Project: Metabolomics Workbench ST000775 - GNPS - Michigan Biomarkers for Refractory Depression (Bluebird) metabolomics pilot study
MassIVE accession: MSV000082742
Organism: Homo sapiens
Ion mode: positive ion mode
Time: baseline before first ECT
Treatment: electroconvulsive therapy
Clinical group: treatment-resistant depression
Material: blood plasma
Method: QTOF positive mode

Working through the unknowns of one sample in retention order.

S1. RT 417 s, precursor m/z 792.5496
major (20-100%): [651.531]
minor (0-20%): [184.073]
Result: Ion formula C45H79NO8P+; adduct and structure open.

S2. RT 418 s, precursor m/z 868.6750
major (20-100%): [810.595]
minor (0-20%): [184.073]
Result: A weak lead: PC 40:0, C48H96NO8P, [M+Na]+.
Peak formulas, by exact mass: m/z 810.595 C44H86NNaO8P+ (loss of C4H10)

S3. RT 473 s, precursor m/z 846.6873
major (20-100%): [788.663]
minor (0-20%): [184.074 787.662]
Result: Tentative composition C48H97NO8P+.
Peak formulas, by exact mass: m/z 184.074 C5H15NO4P+; m/z 787.662 C46H92O7P+ (loss of C2H5NO)

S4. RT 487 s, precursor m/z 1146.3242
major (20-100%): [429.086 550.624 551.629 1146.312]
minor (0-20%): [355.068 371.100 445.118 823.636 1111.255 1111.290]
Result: Reads as siloxane background ion. This scan alone may not settle the call.

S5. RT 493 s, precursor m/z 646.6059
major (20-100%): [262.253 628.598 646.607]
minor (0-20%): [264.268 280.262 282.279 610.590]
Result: Ion formula C42H80NO3+; adduct and structure open.

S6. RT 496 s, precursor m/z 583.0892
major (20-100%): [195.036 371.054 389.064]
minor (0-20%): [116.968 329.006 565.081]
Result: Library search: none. Candidate ion formulas, none certain: C27H24N2O9PS+ (100% of fragment height). Mass differences fit H2O to 565.081.

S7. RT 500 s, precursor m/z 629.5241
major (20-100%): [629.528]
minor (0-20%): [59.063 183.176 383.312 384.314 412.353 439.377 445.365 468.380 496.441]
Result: Ion formula C39H74KO3+; adduct and structure open. Another ion of the same compound would help confirm this.

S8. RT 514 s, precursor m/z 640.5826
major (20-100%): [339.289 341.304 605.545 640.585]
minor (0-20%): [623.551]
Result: Tentative composition C39H78NO5+. Another ion of the same compound would help confirm this.

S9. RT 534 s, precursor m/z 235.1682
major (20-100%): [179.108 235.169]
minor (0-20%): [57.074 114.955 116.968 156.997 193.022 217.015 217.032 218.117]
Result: C15H23O2+; most likely C15H22O2 as [M+H]+. No structure assigned.

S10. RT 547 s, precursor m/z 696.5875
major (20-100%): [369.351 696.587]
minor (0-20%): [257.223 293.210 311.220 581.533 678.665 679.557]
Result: C45H78NO4+; most likely C45H74O4 as [M+NH4]+. No structure assigned. This scan alone may not settle the call.
Peak formulas, by exact mass: m/z 369.351 C27H45+; m/z 581.533 C40H69O2+ (loss of C5H9NO2); m/z 696.587 C45H78NO4+ precursor

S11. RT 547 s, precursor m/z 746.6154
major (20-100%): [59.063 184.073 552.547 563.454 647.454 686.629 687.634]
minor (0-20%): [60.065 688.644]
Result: Tentative composition C42H86N2O6P+. What was isolated is the M+1 isotope of that ion.

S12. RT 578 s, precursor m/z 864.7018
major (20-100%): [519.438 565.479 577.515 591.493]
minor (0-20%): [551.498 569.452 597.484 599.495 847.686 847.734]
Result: Ion formula C55H94NO6+; adduct and structure open. This scan alone may not settle the call.

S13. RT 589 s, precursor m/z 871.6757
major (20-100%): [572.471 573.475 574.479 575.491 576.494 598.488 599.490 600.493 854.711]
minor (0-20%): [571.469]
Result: Ion formula C55H92NaO6+; adduct and structure open. Another ion of the same compound would help confirm this.

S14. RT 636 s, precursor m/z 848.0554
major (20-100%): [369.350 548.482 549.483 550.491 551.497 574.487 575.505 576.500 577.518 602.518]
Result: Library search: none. No formula scored well.

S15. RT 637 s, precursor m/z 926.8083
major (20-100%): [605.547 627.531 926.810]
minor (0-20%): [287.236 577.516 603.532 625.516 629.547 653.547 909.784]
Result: Tentative composition C59H106NO6+. What was isolated is the M+2 isotope of that ion.
